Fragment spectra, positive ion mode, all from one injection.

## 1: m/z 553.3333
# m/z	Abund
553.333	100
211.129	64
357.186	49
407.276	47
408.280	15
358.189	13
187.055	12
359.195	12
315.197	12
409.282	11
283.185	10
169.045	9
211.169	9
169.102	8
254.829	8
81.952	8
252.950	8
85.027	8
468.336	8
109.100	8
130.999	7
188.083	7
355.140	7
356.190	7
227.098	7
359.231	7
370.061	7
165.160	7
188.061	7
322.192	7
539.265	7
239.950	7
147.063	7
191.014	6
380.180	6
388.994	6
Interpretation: Likely formula C28H50O9 ([M+Na]+, ion C28H50NaO9+). Class: Fatty Acyls. A better scan would help confirm this. Estimated probability 0.92. Elutes at 470 s.
Annotated peaks: 85.027 C4H5O2+; 169.045 C6H10NaO4+; 211.129 C10H20NaO3+; 211.169 C13H23O2+; 283.185 C14H28NaO4+; 357.186 C16H30NaO7+; 407.276 C22H40NaO5+; 553.333 C28H50NaO9+ (precursor)
Chance of each structure for C28H50O9 [M+Na]+: CCCCCCC=CCC(CC(=O)OC(CCCCCCC)CC(=O)O)OC1OC(C)C(O)C(O)C1O, p=0.11; CCCCCCCC=CC(CC(=O)O)OC(=O)CC(CCCCCCC)OC1OC(C)C(O)C(O)C1O (in silico), p=0.10; other, p=0.79

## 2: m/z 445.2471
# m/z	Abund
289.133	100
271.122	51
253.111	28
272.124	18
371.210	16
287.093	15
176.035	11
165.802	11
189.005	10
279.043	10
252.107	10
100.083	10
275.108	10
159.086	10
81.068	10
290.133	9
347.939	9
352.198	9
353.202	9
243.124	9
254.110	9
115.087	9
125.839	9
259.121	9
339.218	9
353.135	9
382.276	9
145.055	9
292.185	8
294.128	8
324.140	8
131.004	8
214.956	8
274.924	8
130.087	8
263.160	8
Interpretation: By mass alone: 130.087 C6H12NO2+, 115.087 C5H11N2O+. Elutes at 389 s.

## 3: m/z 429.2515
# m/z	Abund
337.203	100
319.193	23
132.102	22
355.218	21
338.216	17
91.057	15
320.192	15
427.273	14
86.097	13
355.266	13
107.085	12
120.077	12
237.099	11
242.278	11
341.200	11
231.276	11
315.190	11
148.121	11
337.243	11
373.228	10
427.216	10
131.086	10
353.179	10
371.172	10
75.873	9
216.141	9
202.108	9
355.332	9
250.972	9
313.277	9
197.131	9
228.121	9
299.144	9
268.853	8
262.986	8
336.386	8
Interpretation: By mass alone: 132.102 C6H14NO2+, 131.086 C10H11+, 86.097 C5H12N+. Elutes at 431 s.

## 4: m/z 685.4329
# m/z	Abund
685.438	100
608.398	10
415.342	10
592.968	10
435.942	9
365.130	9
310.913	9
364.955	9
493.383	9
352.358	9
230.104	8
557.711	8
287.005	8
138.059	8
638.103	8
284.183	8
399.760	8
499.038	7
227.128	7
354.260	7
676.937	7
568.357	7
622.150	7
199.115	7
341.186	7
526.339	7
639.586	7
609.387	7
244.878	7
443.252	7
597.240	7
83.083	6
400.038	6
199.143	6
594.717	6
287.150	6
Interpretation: Ion formula C42H63NaO4P+; adduct and structure open. Another ion of the same compound would help confirm this. Elutes at 482 s.

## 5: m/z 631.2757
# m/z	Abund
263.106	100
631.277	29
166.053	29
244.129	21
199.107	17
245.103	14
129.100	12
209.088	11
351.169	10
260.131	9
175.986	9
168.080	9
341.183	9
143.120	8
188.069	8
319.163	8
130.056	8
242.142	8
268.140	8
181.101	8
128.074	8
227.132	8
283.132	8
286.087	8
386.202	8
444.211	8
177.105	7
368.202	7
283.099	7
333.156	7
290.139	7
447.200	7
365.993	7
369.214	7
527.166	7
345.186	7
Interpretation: Likely formula C26H42N6O10S ([M+H]+, ion C26H43N6O10S+). A better scan would help confirm this. Estimated probability 0.72. Elutes at 150 s.
Annotated peaks: 166.053 C5H12NO3S+; 177.105 C7H17N2OS+; 199.107 C9H15N2O3+; 209.088 C5H13N4O5+; 227.132 C10H19N4S+; 242.142 C10H20N5S+; 244.129 C10H18N3O4+; 260.131 C12H22NO3S+; 351.169 C13H27N4O5S+; 527.166 C23H31N2O10S+; 631.277 C26H43N6O10S+ (precursor)
Chance of each structure for C26H42N6O10S [M+H]+: CS(=O)CCC(NC(=O)C1CCCN1C(=O)C(CCC(=O)O)NC(=O)C(CCCCN)NC(=O)C1CCC(=O)N1)C(=O)O (in silico), p=0.17; other, p=0.83

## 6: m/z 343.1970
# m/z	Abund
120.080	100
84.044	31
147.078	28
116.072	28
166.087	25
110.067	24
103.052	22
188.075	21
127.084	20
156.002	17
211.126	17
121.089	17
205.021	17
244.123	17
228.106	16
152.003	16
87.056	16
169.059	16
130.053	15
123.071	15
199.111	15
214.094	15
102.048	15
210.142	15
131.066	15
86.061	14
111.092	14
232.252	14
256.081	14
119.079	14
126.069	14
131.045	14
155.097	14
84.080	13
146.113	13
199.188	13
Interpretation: By mass alone: 120.080 C8H10N+, 111.092 C6H11N2+, 87.056 C3H7N2O+, 86.061 C4H8NO+, 84.080 C5H10N+, 84.044 C4H6NO+. Commonly read as 120.080 (phenylalanine immonium), 84.044 (glutamate or glutamine fragment), though other structures fit. Elutes at 63 s.

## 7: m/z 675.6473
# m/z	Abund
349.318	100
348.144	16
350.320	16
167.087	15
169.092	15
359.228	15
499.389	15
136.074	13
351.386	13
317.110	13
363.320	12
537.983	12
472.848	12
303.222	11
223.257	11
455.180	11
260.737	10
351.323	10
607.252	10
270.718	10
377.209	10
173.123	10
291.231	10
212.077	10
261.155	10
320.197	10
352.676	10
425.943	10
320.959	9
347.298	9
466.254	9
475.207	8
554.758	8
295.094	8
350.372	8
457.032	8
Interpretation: Tentative composition C40H84N4NaO2+. Another ion of the same compound would help confirm this. Elutes at 409 s.

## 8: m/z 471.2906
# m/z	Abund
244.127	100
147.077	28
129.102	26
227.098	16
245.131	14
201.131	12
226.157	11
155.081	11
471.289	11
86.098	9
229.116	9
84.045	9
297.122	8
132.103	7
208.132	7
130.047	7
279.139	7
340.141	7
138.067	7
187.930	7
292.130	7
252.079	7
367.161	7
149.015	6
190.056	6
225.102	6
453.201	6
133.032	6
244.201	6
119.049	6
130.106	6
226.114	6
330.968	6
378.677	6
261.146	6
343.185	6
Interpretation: Tentative composition C21H39N6O6+. A better scan would help confirm this. Estimated probability 0.73. Elutes at 35 s.
Annotated peaks: 84.045 C4H6NO+; 119.049 C8H7O+; 129.102 C6H13N2O+; 155.081 C7H11N2O2+; 208.132 C12H18NO2+; 225.102 C14H13N2O+; 226.114 C5H16N5O5+; 226.157 C16H20N+; 227.098 C5H15N4O6+; 244.201 C12H26N3O2+; 343.185 C16H27N2O6+; 471.289 C21H39N6O6+ (precursor)
Chance of each structure for C21H38N6O6 [M+H]+: CC(C)C(NC(=O)C(N)CCCCN)C(=O)N1CCCC1C(=O)NC(CCC(N)=O)C(=O)O (in silico), p=0.11; other, p=0.89

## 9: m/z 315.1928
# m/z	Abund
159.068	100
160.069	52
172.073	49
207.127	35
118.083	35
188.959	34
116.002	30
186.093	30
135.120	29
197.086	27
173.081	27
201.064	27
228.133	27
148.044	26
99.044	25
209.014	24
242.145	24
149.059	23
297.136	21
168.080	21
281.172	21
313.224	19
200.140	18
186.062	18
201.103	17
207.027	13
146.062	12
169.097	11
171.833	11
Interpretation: Tentative composition C18H28NaO3+. Another ion of the same compound would help confirm this. Much of the strong signal is not assigned to this ion. Elutes at 453 s.

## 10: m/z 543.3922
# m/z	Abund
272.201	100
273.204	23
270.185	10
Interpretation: Tentative composition C36H51N2O2+. Estimated probability 0.82. Elutes at 376 s.
Annotated peaks: 270.185 C18H24NO+; 272.201 C18H26NO+

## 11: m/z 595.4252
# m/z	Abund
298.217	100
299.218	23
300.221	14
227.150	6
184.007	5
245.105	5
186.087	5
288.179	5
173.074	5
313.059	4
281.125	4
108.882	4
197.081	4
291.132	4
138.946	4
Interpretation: Tentative composition C40H55N2O2+. A better scan would help confirm this. Estimated probability 0.79. Elutes at 397 s.
Annotated peaks: 245.105 C17H13N2+; 281.125 C17H17N2O2+; 298.217 C20H28NO+

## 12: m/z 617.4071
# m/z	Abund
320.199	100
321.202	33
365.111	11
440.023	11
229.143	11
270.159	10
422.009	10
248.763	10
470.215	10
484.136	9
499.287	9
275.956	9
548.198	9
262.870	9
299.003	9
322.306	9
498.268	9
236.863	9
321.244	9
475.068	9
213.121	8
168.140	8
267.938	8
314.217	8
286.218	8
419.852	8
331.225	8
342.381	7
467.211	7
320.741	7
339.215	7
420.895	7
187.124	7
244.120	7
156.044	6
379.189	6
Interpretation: Tentative composition C40H54N2NaO2+. Another ion of the same compound would help confirm this. Estimated probability 0.75. Elutes at 397 s.
Annotated peaks: 156.044 C10H6NO+; 286.218 C19H28NO+; 322.306 C19H41NNaO+

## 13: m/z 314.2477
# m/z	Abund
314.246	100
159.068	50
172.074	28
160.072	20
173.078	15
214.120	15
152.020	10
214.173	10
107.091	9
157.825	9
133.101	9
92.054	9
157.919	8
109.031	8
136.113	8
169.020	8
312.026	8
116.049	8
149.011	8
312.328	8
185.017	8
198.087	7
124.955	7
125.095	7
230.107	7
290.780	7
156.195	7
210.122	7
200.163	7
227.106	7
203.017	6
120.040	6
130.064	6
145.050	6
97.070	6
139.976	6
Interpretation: Likely formula C21H31NO ([M+H]+, ion C21H32NO+). Elutes at 449 s.

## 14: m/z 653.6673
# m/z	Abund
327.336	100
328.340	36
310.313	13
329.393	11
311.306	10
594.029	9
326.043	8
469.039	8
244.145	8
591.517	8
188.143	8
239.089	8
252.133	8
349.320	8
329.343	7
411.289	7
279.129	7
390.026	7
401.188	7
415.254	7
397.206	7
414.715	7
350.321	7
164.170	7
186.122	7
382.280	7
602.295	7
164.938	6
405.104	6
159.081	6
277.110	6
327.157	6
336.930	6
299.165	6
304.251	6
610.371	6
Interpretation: Tentative composition C40H85N4O2+. A better scan would help confirm this. Estimated probability 0.79. Elutes at 409 s.
Annotated peaks: 159.081 C11H11O+; 186.122 C8H16N3O2+; 188.143 C13H18N+; 311.306 C19H39N2O+; 327.336 C20H43N2O+; 349.320 C22H41N2O+

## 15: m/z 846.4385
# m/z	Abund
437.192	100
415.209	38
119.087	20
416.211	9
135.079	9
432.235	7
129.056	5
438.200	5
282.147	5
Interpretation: Tentative composition C48H64NO12+. Another ion of the same compound would help confirm this. Estimated probability 0.64. Elutes at 372 s.
Annotated peaks: 119.087 C9H11+; 282.147 C18H20NO2+; 415.209 C24H31O6+; 432.235 C24H34NO6+

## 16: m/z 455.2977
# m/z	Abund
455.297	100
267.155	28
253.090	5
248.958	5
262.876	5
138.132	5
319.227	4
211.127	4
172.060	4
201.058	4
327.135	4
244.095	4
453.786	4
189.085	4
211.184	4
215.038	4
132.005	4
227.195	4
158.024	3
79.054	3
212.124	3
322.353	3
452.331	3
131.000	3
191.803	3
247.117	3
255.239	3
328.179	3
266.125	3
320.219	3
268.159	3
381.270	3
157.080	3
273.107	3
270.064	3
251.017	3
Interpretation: Tentative composition C23H44NaO7+. A better scan would help confirm this. Elutes at 449 s.

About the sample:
Study organism: Homo sapiens
MS platform: maXis
Preparation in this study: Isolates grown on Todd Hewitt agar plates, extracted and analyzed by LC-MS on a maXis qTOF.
This injection: medium: Todd Hewitt agar; material: clinical isolate from cystic fibrosis patient
Study: CF Strains Todd Hewitt Agar
